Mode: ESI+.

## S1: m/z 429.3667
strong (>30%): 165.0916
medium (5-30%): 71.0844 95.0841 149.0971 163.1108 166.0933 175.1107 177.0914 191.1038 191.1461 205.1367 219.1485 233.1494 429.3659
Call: Tentative composition C29H49O2+. A better scan would help confirm this. Estimated probability 0.85. Observed at 25.6 min.
Ranked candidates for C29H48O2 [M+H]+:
  Cc1c(C)c2c(c(C)c1O)C=CC(C)(CCCC(C)CCCC(C)CCCC(C)C)O2, p=20%
  C=C(C)C(CCC(C)CCCC(C)C)CCC1(C)CCc2c(C)c(O)c(C)c(C)c2O1, p=3%
  none of these, p=77%
Peaks:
  177.0914 C11H13O2+
  175.1107 C12H15O+
  165.0916 C10H13O2+
  163.1108 C11H15O+
  149.0971 C10H13O+
  95.0841 C7H11+
  71.0844 C5H11+

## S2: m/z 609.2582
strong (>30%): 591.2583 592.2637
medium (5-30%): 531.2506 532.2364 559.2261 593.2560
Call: Tentative composition C32H42NaO10+. A better scan would help confirm this. Estimated probability 0.65. Observed at 20.7 min.
Peaks:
  591.2583 C32H40NaO9+ (loss of H2O)

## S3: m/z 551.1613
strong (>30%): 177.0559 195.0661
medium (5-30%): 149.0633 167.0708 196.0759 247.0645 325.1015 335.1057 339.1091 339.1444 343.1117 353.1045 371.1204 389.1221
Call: Tentative composition C22H31O16+. Estimated probability 0.57. Observed at 7.1 min.
Peaks:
  389.1221 C20H21O8+
  371.1204 C13H23O12+
  339.1444 C17H23O7+
  339.1091 C16H19O8+
  247.0645 C6H15O10+
  195.0661 C10H11O4+
  177.0559 C10H9O3+
  167.0708 C9H11O3+

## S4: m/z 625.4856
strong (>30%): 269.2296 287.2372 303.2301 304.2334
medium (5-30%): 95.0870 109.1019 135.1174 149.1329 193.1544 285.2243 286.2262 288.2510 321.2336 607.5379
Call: Tentative composition C40H65O5+. Estimated probability 0.54. Observed at 19.6 min.
Peaks:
  303.2301 C20H31O2+
  287.2372 C20H31O+
  285.2243 C20H29O+
  149.1329 C11H17+
  135.1174 C10H15+
  109.1019 C8H13+
  95.0870 C7H11+

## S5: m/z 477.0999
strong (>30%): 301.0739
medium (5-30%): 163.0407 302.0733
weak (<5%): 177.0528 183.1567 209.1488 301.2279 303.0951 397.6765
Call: Ion formula C22H21O12+; adduct and structure open. A better scan would help confirm this. Observed at 6.9 min.

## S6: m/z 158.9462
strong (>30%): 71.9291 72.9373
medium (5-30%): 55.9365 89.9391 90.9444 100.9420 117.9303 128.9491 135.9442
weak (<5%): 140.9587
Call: Likely inorganic or metal-containing ion. Estimated probability 0.80. Observed at 28.0 min.

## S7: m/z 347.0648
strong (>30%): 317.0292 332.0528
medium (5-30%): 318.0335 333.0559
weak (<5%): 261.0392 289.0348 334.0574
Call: Likely metal adduct ion. A better scan would help confirm this. Estimated probability 0.70. Observed at 8.7 min.

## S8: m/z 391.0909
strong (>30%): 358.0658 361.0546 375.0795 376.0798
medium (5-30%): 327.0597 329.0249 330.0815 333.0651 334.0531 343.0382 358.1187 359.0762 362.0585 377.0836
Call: Likely metal adduct ion. Estimated probability 0.60. Observed at 10.7 min.

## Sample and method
Species: Eremophila freelingii
MS platform: micrOTOF-Q II
Study design: Leaf extracts of 291 species and subspecies of the plant tribe Myoporeae, mainly Eremophila, were profiled by untargeted LC-MS/MS to build a molecular network of chemical diversity. Samples are grouped by phylogenetic clade, leaf traits, pollination, distribution and traditional use. Pooled QC samples are included.
Material: leaf extract
Setting: eremean
Phylogenetic clade: h11
Project: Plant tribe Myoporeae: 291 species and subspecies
Keywords: Eremophila, Scrophulariaceae, Myoporeae, diterpenoid, serrulatane, viscidane
